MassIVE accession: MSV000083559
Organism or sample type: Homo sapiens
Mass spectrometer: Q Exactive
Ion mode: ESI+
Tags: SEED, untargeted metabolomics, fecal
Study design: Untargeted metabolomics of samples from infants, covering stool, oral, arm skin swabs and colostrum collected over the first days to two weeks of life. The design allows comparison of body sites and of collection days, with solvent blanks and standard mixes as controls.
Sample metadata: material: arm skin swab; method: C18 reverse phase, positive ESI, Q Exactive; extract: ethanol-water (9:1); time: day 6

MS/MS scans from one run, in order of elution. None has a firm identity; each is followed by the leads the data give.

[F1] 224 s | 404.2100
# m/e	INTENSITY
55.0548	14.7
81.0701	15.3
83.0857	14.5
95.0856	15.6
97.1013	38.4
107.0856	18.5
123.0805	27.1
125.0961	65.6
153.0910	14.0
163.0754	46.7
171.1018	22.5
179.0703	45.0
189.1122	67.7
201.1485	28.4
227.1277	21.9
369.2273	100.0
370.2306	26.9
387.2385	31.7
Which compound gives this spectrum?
By mass alone: 107.0856 C8H11+, 97.1013 C7H13+, 95.0856 C7H11+, 83.0857 C6H11+, 81.0701 C6H9+, 55.0548 C4H7+.

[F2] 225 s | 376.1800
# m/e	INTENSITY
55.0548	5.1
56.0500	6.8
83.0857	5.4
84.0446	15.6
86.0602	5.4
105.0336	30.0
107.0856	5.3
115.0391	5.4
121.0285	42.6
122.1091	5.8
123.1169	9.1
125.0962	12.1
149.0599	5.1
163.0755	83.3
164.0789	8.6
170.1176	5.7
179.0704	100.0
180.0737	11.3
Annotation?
By mass alone: 123.1169 C9H15+, 115.0391 C5H7O3+, 107.0856 C8H11+, 86.0602 C4H8NO+, 84.0446 C4H6NO+, 83.0857 C6H11+, 56.0500 C3H6N+, 55.0548 C4H7+. Often a marker: 84.0446 (glutamate or glutamine fragment); isomers are possible.

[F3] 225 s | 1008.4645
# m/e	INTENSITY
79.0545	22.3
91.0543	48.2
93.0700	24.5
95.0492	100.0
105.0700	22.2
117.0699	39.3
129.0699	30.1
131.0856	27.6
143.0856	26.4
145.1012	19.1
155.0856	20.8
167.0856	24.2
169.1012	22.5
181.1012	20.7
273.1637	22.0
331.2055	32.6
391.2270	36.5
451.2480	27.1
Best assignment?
By mass alone: 169.1012 C13H13+, 155.0856 C12H11+, 145.1012 C11H13+, 143.0856 C11H11+, 131.0856 C10H11+, 129.0699 C10H9+, 117.0699 C9H9+, 105.0700 C8H9+, 93.0700 C7H9+, 91.0543 C7H7+, 79.0545 C6H7+. Often a marker: 91.0543 (benzyl or tropylium); isomers are possible.

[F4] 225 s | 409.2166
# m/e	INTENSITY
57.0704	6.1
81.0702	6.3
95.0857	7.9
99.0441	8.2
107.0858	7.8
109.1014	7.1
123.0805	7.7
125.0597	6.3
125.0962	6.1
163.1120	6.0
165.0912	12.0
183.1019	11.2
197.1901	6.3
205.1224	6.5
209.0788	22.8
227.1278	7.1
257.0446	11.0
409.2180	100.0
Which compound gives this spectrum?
By mass alone: 163.1120 C11H15O+, 109.1014 C8H13+, 107.0858 C8H11+, 95.0857 C7H11+, 81.0702 C6H9+, 57.0704 C4H9+.

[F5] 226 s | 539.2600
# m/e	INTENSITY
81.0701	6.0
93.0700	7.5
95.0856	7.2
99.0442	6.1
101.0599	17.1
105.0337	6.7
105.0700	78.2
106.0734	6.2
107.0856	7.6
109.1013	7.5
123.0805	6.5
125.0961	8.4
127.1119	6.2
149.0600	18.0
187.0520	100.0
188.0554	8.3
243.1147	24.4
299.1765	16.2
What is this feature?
By mass alone: 109.1013 C8H13+, 107.0856 C8H11+, 105.0700 C8H9+, 95.0856 C7H11+, 93.0700 C7H9+, 81.0701 C6H9+.

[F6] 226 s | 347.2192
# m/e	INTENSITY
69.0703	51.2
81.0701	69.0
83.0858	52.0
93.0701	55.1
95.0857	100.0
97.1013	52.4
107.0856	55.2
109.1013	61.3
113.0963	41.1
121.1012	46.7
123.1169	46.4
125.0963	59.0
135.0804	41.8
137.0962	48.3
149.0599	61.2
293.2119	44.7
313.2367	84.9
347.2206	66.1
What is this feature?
Ion C19H32NaO4+, likely [M+Na]+ of C19H32O4; structure open. A better scan would help confirm this. Estimated probability 0.75.
Assigned peaks: m/z 347.2206 C19H32NaO4+ (precursor); m/z 293.2119 C18H29O3+ (CH3NaO lost); m/z 149.0599 C9H9O2+; m/z 137.0962 C9H13O+; m/z 135.0804 C9H11O+; m/z 125.0963 C8H13O+; m/z 123.1169 C9H15+; m/z 121.1012 C9H13+; m/z 113.0963 C7H13O+; m/z 109.1013 C8H13+; m/z 107.0856 C8H11+; m/z 97.1013 C7H13+; m/z 95.0857 C7H11+; m/z 93.0701 C7H9+; m/z 83.0858 C6H11+; m/z 81.0701 C6H9+; m/z 69.0703 C5H9+

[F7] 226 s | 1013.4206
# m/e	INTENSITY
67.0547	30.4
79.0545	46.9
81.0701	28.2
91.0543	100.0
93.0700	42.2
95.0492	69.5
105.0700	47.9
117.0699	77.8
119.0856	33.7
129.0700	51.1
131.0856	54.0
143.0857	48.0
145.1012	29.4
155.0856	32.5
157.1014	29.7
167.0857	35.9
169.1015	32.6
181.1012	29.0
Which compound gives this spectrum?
By mass alone: 169.1015 C13H13+, 157.1014 C12H13+, 155.0856 C12H11+, 145.1012 C11H13+, 143.0857 C11H11+, 131.0856 C10H11+, 129.0700 C10H9+, 119.0856 C9H11+, 117.0699 C9H9+, 105.0700 C8H9+, 93.0700 C7H9+, 91.0543 C7H7+, 81.0701 C6H9+, 79.0545 C6H7+, 67.0547 C5H7+. Often a marker: 91.0543 (benzyl or tropylium); isomers are possible.

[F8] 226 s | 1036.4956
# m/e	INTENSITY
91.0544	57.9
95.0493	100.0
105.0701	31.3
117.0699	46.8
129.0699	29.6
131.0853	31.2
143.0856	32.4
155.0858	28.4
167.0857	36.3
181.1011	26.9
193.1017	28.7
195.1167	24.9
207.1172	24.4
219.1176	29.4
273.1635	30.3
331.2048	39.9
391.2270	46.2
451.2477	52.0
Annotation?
By mass alone: 155.0858 C12H11+, 143.0856 C11H11+, 131.0853 C10H11+, 129.0699 C10H9+, 117.0699 C9H9+, 105.0701 C8H9+, 91.0544 C7H7+. Often a marker: 91.0544 (benzyl or tropylium); isomers are possible.

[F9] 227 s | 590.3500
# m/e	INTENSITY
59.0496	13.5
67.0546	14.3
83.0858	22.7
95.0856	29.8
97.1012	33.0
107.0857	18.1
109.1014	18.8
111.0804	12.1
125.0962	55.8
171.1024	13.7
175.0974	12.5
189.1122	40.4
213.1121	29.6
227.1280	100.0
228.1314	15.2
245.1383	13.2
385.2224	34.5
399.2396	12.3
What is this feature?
By mass alone: 171.1024 C9H15O3+, 109.1014 C8H13+, 107.0857 C8H11+, 97.1012 C7H13+, 95.0856 C7H11+, 83.0858 C6H11+, 67.0546 C5H7+, 59.0496 C3H7O+.

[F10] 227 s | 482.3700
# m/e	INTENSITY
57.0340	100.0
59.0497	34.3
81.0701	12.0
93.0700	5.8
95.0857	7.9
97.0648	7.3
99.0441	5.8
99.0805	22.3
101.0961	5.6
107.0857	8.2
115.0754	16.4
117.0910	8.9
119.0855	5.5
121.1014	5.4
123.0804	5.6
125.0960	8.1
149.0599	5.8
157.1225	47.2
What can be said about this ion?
Ion C24H52NO8+, likely [M+NH4]+ of C24H48O8; structure open. Estimated probability 0.85.
Structure candidates for C24H48O8 [M+NH4]+, most likely first: C=CCOCC(C)OCC(C)OCC(C)OCC(C)OCC(C)OCC(C)OCC(C)O (in silico), p=0.10; 1,5,9,13,17,21,25,29-octaoxacyclodotriacontane, C1COCCCOCCCOCCCOCCCOCCCOCCCOCCCOC1, p=0.08; other, p=0.82
Assigned peaks: m/z 157.1225 C9H17O2+; m/z 149.0599 C9H9O2+; m/z 125.0960 C8H13O+; m/z 123.0804 C8H11O+; m/z 121.1014 C9H13+; m/z 119.0855 C9H11+; m/z 117.0910 C6H13O2+; m/z 115.0754 C6H11O2+; m/z 107.0857 C8H11+; m/z 101.0961 C6H13O+; m/z 99.0805 C6H11O+; m/z 99.0441 C5H7O2+; m/z 97.0648 C6H9O+; m/z 95.0857 C7H11+; m/z 93.0700 C7H9+; m/z 81.0701 C6H9+; m/z 59.0497 C3H7O+; m/z 57.0340 C3H5O+

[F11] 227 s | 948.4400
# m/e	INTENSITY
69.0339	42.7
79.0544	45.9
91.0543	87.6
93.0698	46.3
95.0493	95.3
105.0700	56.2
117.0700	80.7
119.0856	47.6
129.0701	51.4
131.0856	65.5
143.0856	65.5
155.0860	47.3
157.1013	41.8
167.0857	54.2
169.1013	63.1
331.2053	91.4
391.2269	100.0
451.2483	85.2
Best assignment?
By mass alone: 169.1013 C13H13+, 157.1013 C12H13+, 155.0860 C12H11+, 143.0856 C11H11+, 131.0856 C10H11+, 129.0701 C10H9+, 119.0856 C9H11+, 117.0700 C9H9+, 105.0700 C8H9+, 93.0698 C7H9+, 91.0543 C7H7+, 79.0544 C6H7+, 69.0339 C4H5O+. Often a marker: 91.0543 (benzyl or tropylium); isomers are possible.

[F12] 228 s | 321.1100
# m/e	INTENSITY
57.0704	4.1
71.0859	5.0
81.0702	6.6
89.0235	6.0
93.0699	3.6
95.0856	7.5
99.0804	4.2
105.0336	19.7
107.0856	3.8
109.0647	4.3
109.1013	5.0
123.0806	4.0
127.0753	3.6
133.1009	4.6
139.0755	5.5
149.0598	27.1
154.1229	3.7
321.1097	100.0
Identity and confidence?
Tentative composition C15H22KO5+. Estimated probability 0.81.
Assigned peaks: m/z 321.1097 C15H22KO5+ (precursor); m/z 149.0598 C9H9O2+; m/z 139.0755 C8H11O2+; m/z 133.1009 C10H13+; m/z 127.0753 C7H11O2+; m/z 123.0806 C8H11O+; m/z 109.1013 C8H13+; m/z 109.0647 C7H9O+; m/z 107.0856 C8H11+; m/z 105.0336 C7H5O+; m/z 99.0804 C6H11O+; m/z 95.0856 C7H11+; m/z 93.0699 C7H9+; m/z 89.0235 C3H5O3+; m/z 81.0702 C6H9+; m/z 71.0859 C5H11+; m/z 57.0704 C4H9+

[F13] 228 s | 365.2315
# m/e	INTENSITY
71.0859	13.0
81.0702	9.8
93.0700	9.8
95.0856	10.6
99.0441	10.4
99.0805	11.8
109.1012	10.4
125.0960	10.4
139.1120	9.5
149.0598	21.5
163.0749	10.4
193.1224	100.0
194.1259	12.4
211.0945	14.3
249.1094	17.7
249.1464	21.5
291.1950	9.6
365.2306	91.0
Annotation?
Tentative composition C21H33O5+. A better scan would help confirm this. Estimated probability 0.86.
Assigned peaks: m/z 365.2306 C21H33O5+ (precursor); m/z 291.1950 C18H27O3+ (C3H6O2 lost); m/z 193.1224 C12H17O2+; m/z 163.0749 C10H11O2+; m/z 149.0598 C9H9O2+; m/z 139.1120 C9H15O+; m/z 125.0960 C8H13O+; m/z 109.1012 C8H13+; m/z 99.0805 C6H11O+; m/z 99.0441 C5H7O2+; m/z 95.0856 C7H11+; m/z 93.0700 C7H9+; m/z 81.0702 C6H9+; m/z 71.0859 C5H11+

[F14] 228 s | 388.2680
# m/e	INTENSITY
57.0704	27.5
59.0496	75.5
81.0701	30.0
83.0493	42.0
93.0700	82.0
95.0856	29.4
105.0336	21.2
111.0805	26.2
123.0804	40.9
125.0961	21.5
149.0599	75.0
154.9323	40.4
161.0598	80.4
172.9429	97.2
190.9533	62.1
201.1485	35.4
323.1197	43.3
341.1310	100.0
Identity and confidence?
Ion C20H38NO6+, likely [M+NH4]+ of C20H34O6; structure open. A better scan would help confirm this. Estimated probability 0.80.
Assigned peaks: m/z 201.1485 C11H21O3+; m/z 161.0598 C10H9O2+; m/z 149.0599 C9H9O2+; m/z 125.0961 C8H13O+; m/z 123.0804 C8H11O+; m/z 111.0805 C7H11O+; m/z 105.0336 C7H5O+; m/z 95.0856 C7H11+; m/z 93.0700 C7H9+; m/z 83.0493 C5H7O+; m/z 81.0701 C6H9+; m/z 59.0496 C3H7O+; m/z 57.0704 C4H9+

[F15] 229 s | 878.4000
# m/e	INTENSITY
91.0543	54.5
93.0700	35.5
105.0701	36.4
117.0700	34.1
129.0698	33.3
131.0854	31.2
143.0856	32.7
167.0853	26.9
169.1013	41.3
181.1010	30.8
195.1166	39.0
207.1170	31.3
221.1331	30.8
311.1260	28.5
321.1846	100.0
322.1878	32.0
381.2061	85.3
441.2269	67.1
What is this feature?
By mass alone: 169.1013 C13H13+, 143.0856 C11H11+, 131.0854 C10H11+, 129.0698 C10H9+, 117.0700 C9H9+, 105.0701 C8H9+, 93.0700 C7H9+, 91.0543 C7H7+. Often a marker: 91.0543 (benzyl or tropylium); isomers are possible.

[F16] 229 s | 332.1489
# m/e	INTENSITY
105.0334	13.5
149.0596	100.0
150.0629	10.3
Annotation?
Tentatively Diethylene glycol dibenzoate, O=C(OCCOCCOC(=O)c1ccccc1)c1ccccc1 (C18H18O5, [M+NH4]+). Likely class: Benzene and substituted derivatives. Estimated probability 0.70.
Structure candidates for C18H18O5 [M+NH4]+, most likely first: Diethylene glycol dibenzoate, O=C(OCCOCCOC(=O)c1ccccc1)c1ccccc1, p=0.70; other, p=0.30
Assigned peaks: m/z 149.0596 C9H9O2+; m/z 105.0334 C7H5O+

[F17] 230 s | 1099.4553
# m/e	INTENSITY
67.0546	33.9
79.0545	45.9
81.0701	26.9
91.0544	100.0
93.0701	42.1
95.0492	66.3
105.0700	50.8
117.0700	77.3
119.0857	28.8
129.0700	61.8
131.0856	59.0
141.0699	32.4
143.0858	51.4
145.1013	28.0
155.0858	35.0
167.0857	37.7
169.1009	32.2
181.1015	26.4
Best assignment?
By mass alone: 169.1009 C13H13+, 155.0858 C12H11+, 145.1013 C11H13+, 143.0858 C11H11+, 141.0699 C11H9+, 131.0856 C10H11+, 129.0700 C10H9+, 119.0857 C9H11+, 117.0700 C9H9+, 105.0700 C8H9+, 93.0701 C7H9+, 91.0544 C7H7+, 81.0701 C6H9+, 79.0545 C6H7+, 67.0546 C5H7+. Often a marker: 91.0544 (benzyl or tropylium); isomers are possible.

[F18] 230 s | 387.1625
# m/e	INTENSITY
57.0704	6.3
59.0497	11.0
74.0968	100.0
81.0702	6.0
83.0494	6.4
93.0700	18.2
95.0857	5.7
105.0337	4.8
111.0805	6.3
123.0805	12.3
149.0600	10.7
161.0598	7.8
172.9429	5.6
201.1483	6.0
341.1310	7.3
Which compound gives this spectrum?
By mass alone: 95.0857 C7H11+, 93.0700 C7H9+, 83.0494 C5H7O+, 81.0702 C6H9+, 74.0968 C4H12N+, 59.0497 C3H7O+, 57.0704 C4H9+.

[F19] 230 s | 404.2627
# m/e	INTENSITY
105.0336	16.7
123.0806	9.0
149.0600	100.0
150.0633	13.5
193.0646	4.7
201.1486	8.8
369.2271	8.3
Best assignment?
Ion C20H38NO7+, likely [M+NH4]+ of C20H34O7; structure open. A better scan would help confirm this. Estimated probability 0.70.
Assigned peaks: m/z 369.2271 C20H33O6+ (H2O + NH3 lost); m/z 201.1486 C11H21O3+; m/z 193.0646 C14H9O+; m/z 149.0600 C9H9O2+; m/z 123.0806 C8H11O+; m/z 105.0336 C7H5O+

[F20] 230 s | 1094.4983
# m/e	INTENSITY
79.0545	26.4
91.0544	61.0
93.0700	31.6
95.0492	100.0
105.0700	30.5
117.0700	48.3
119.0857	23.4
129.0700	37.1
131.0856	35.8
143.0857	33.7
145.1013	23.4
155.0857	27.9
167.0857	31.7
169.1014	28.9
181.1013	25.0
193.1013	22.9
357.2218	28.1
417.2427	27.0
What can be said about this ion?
By mass alone: 169.1014 C13H13+, 155.0857 C12H11+, 145.1013 C11H13+, 143.0857 C11H11+, 131.0856 C10H11+, 129.0700 C10H9+, 119.0857 C9H11+, 117.0700 C9H9+, 105.0700 C8H9+, 93.0700 C7H9+, 91.0544 C7H7+, 79.0545 C6H7+. Often a marker: 91.0544 (benzyl or tropylium); isomers are possible.

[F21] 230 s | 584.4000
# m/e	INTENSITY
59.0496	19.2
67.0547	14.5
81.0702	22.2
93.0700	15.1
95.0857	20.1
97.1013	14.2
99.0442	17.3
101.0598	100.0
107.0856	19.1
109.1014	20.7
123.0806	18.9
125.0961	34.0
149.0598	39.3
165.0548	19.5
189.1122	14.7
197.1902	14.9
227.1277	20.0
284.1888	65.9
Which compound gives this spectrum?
By mass alone: 109.1014 C8H13+, 107.0856 C8H11+, 97.1013 C7H13+, 95.0857 C7H11+, 93.0700 C7H9+, 81.0702 C6H9+, 67.0547 C5H7+, 59.0496 C3H7O+.

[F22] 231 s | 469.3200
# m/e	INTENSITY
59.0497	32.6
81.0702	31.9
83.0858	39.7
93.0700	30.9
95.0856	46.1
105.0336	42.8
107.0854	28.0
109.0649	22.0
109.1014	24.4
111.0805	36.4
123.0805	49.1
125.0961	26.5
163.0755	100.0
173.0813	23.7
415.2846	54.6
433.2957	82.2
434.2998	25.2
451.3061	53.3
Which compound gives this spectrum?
Tentative composition C23H49O7S+. A better scan would help confirm this. Estimated probability 0.73.
Structure candidates for C23H48O7S [M+H]+, most likely first: OCCOCCOCCOCCOCCOCCOCCCCCCCCCCCS, p=0.30; CCCCCCCCCCC(S)OCCOCCOCCOCCOCCOCCO, p=0.03; other, p=0.67
Assigned peaks: m/z 451.3061 C23H47O6S+ (H2O lost); m/z 433.2957 C23H45O5S+ (2 H2O lost); m/z 173.0813 C8H13O4+; m/z 163.0755 C10H11O2+; m/z 125.0961 C8H13O+; m/z 123.0805 C8H11O+; m/z 111.0805 C7H11O+; m/z 109.1014 C8H13+; m/z 109.0649 C7H9O+; m/z 107.0854 C8H11+; m/z 105.0336 C7H5O+; m/z 95.0856 C7H11+; m/z 93.0700 C7H9+; m/z 83.0858 C6H11+; m/z 81.0702 C6H9+; m/z 59.0497 C3H7O+

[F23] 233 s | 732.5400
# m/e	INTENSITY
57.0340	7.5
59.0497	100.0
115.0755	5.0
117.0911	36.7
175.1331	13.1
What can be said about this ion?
By mass alone: 59.0497 C3H7O+, 57.0340 C3H5O+. Ranked ion formulas (unconfirmed): C43H74NO8+ (92% of fragment height).

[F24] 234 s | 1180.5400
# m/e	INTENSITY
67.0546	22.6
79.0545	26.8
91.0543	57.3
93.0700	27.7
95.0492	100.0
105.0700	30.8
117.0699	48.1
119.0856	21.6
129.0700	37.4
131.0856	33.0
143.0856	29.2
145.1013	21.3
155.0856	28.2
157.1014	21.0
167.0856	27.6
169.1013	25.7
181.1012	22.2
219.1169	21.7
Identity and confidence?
By mass alone: 169.1013 C13H13+, 157.1014 C12H13+, 155.0856 C12H11+, 145.1013 C11H13+, 143.0856 C11H11+, 131.0856 C10H11+, 129.0700 C10H9+, 119.0856 C9H11+, 117.0699 C9H9+, 105.0700 C8H9+, 93.0700 C7H9+, 91.0543 C7H7+, 79.0545 C6H7+, 67.0546 C5H7+. Often a marker: 91.0543 (benzyl or tropylium); isomers are possible.

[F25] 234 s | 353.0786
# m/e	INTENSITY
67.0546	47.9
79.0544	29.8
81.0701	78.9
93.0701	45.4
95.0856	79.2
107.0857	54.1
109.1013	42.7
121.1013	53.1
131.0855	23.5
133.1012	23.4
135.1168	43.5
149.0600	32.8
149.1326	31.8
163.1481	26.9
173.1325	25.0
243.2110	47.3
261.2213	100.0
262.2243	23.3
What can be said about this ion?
By mass alone: 173.1325 C13H17+, 149.1326 C11H17+, 135.1168 C10H15+, 133.1012 C10H13+, 131.0855 C10H11+, 121.1013 C9H13+, 109.1013 C8H13+, 107.0857 C8H11+, 95.0856 C7H11+, 93.0701 C7H9+, 81.0701 C6H9+, 79.0544 C6H7+, 67.0546 C5H7+.
